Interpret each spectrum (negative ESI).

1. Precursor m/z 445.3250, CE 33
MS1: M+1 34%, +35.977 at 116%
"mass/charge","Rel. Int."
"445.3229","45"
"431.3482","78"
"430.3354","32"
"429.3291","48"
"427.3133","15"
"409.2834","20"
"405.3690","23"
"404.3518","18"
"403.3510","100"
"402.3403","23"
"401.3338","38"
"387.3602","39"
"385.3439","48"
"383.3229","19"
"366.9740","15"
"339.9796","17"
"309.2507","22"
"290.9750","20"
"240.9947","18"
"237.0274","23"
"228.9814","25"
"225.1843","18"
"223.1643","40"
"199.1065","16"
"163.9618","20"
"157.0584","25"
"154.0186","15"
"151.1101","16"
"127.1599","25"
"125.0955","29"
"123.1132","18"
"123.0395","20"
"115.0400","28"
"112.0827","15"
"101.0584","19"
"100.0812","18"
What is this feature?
Precursor loses H2O to 427.3133, CO2 to 401.3338. By mass alone: 115.0400 C5H7O3-. RT 2.6 min.

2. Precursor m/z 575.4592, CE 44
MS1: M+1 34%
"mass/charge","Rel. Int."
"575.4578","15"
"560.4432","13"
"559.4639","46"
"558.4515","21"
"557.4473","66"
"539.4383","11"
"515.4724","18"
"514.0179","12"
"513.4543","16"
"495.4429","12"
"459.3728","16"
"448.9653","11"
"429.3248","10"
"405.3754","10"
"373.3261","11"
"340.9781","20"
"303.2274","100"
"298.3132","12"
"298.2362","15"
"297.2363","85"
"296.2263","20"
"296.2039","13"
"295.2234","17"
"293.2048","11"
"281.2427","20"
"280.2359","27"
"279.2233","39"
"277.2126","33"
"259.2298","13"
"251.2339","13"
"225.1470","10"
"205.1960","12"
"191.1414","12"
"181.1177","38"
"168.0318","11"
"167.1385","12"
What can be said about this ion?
Precursor loses H2O to 557.4473, 2 H2O to 539.4383. RT 2.3 min.

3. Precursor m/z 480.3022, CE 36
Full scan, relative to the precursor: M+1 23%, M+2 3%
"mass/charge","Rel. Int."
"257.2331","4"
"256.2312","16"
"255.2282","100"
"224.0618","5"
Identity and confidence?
Ion formula probably C23H47NO7P-. Much of the strong signal is not assigned to this ion. RT 2.8 min.

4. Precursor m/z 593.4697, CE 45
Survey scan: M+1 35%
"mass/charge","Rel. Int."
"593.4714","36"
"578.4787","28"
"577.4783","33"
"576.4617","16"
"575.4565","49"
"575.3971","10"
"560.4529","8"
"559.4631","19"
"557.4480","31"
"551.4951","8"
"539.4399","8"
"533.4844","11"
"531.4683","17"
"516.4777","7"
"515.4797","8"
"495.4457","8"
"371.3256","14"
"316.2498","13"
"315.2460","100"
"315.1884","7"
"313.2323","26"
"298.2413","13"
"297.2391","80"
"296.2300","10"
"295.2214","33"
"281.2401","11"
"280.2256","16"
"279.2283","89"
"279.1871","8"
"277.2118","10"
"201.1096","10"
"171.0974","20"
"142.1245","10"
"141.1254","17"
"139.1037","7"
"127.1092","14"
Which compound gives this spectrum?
Precursor loses H2O to 575.4565, 2 H2O to 557.4480. RT 2.9 min.

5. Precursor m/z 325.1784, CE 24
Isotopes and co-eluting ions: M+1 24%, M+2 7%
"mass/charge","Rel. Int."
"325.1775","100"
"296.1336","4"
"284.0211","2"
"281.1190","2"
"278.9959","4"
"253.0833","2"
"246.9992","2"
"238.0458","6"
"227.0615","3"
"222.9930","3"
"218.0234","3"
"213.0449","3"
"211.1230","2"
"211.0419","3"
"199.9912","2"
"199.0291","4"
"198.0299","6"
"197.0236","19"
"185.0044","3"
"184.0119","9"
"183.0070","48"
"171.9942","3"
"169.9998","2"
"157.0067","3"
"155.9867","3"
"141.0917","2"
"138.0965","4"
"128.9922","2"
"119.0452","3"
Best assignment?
Ion formula probably C21H25O3-. Estimated probability 0.81. RT 3.1 min.
Assigned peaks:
m/z 141.0917 C8H13O2-
m/z 325.1775 C21H25O3- precursor

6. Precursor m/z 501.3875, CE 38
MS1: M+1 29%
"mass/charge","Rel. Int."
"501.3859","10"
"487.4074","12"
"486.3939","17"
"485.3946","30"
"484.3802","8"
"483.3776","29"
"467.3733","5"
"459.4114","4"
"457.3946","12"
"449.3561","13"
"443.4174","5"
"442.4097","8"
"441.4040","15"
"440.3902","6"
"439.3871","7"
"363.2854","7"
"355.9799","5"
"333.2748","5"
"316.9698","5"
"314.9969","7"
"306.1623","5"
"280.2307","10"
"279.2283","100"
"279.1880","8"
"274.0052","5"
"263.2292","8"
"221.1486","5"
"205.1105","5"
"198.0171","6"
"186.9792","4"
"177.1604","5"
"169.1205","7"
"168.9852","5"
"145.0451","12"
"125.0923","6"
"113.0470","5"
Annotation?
Precursor loses H2O to 483.3776. Tentative formulas, best first: C27H53N2O6- (score 0.94, explains 55%). If right, neutral C27H54N2O6, [M-H]-. Under C27H53N2O6-: peaks explained: 483.3776 C27H51N2O5-, 457.3946 C26H53N2O4-, 449.3561 C23H49N2O6-, 439.3871 C26H51N2O3-, 363.2854 C18H39N2O5-, 333.2748 C17H37N2O4-, 279.2283 C13H31N2O4-, 221.1486 C9H21N2O4-, 177.1604 C8H21N2O2-. RT 2.4 min.

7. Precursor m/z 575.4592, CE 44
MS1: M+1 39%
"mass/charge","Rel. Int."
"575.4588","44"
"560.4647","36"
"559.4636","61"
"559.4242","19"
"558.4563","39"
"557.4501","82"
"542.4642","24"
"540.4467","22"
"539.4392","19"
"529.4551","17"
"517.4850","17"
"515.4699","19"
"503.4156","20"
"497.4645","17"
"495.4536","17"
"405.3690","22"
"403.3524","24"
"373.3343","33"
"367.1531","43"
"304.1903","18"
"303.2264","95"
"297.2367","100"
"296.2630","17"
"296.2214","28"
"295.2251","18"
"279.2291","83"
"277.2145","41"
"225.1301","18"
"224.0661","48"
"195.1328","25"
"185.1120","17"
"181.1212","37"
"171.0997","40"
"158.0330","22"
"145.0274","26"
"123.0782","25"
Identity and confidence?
Precursor loses H2O to 557.4501, 2 H2O to 539.4392, CH2O2 to 529.4551. RT 3.1 min.

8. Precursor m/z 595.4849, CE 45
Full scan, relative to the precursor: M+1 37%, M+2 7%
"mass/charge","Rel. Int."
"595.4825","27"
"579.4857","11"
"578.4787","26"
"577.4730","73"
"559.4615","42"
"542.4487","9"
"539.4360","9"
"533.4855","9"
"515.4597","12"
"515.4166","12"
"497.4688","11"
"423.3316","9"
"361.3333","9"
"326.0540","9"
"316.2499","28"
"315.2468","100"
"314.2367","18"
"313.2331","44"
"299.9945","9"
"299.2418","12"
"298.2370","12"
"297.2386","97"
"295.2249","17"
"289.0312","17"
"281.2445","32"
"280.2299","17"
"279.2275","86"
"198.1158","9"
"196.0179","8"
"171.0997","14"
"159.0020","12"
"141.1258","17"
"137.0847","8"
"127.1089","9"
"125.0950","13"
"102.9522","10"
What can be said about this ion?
Possibly a dimer of the ion at 297.2386. Precursor loses H2O to 577.4730, 2 H2O to 559.4615. RT 2.9 min.

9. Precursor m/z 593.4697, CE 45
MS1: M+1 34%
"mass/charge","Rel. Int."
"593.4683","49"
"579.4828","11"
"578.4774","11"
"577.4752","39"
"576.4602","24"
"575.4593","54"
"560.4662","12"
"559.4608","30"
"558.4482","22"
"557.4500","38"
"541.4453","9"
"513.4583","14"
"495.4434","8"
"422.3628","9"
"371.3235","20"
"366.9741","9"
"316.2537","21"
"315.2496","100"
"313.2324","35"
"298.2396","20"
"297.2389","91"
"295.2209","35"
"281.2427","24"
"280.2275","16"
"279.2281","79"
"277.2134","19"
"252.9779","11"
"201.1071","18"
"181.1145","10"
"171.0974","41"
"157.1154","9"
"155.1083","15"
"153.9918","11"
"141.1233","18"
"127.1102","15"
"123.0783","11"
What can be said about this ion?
Precursor loses H2O to 575.4593, 2 H2O to 557.4500. RT 2.7 min.

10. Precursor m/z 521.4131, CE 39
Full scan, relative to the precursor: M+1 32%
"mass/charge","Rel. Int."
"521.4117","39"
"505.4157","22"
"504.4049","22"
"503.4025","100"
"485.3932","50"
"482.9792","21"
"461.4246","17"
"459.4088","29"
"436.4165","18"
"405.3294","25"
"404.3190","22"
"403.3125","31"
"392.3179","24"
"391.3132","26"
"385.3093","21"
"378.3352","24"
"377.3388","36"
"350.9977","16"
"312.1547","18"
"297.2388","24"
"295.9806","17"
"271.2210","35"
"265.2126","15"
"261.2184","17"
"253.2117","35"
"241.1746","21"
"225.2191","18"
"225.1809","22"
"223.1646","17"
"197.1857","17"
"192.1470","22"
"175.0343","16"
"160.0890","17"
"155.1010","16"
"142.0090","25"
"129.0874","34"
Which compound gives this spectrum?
Precursor loses H2O to 503.4025, 2 H2O to 485.3932. RT 2.8 min.

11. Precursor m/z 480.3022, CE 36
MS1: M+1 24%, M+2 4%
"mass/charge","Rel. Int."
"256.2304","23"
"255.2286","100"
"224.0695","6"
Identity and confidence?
Ion formula probably C23H47NO7P-. Much of the strong signal is not assigned to this ion. RT 2.7 min.

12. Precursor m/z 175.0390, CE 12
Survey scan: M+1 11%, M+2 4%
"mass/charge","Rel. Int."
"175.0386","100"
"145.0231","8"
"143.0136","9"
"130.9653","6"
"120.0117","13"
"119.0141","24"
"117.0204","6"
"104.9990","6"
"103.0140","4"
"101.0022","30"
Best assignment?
Ion formula probably C10H7O3-. This scan alone may not settle the call. RT 2.9 min.

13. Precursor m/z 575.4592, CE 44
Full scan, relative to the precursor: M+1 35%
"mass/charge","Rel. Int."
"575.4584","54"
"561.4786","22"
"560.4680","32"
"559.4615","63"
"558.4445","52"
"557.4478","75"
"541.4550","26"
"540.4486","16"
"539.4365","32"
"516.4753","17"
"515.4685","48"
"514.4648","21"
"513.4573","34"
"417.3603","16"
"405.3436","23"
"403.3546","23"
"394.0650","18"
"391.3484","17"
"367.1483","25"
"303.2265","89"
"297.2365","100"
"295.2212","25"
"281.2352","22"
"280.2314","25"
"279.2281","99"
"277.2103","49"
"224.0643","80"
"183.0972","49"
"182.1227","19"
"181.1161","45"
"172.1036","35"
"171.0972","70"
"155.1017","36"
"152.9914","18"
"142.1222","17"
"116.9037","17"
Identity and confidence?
Precursor loses H2O to 557.4478, 2 H2O to 539.4365. RT 2.8 min.

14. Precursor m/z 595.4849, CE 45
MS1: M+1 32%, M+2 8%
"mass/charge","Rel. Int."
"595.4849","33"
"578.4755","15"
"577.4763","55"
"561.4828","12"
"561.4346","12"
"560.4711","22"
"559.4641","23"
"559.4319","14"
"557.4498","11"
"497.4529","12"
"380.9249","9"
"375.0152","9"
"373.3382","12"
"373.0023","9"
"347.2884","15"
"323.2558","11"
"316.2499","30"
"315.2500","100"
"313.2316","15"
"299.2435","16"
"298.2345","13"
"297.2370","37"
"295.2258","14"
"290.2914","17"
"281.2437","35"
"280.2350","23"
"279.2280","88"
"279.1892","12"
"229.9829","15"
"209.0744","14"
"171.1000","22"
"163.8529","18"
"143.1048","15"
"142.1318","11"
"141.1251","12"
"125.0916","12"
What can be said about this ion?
Precursor loses H2O to 577.4763, 2 H2O to 559.4641. RT 2.1 min.

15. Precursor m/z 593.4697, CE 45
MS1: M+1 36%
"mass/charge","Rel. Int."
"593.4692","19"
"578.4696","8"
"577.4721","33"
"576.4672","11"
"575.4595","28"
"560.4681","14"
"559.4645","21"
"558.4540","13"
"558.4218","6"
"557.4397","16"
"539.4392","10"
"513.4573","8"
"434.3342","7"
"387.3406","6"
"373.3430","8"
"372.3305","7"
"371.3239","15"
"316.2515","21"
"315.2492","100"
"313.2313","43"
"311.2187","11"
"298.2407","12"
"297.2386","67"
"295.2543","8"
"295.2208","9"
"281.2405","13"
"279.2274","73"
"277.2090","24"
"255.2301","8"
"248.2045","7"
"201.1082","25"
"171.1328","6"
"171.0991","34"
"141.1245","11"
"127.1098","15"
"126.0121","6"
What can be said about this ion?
Precursor loses H2O to 575.4595, 3 H2O to 539.4392. RT 2.3 min.

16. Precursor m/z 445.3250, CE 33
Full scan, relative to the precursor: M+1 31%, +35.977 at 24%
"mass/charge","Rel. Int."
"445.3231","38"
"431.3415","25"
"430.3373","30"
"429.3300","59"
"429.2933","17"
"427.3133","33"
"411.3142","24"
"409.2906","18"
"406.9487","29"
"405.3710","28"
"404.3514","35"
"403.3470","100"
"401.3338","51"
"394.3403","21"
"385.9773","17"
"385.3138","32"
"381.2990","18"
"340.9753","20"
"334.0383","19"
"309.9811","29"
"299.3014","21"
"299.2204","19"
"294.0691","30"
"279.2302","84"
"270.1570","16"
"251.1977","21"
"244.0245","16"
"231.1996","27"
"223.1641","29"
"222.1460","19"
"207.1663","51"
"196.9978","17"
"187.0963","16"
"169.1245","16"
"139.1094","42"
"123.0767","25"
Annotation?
Precursor loses H2O to 427.3133, CO2 to 401.3338. RT 2.4 min.

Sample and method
Organism or sample type: Homo sapiens
Instrument: Agilent 6550 QTOF
Preparation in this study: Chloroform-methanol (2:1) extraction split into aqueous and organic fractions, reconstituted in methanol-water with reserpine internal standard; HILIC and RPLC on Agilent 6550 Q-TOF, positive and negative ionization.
This injection: method: HILIC negative mode; material: follicular fluid; fertility status: Control; sample source: Follicular fluid
Data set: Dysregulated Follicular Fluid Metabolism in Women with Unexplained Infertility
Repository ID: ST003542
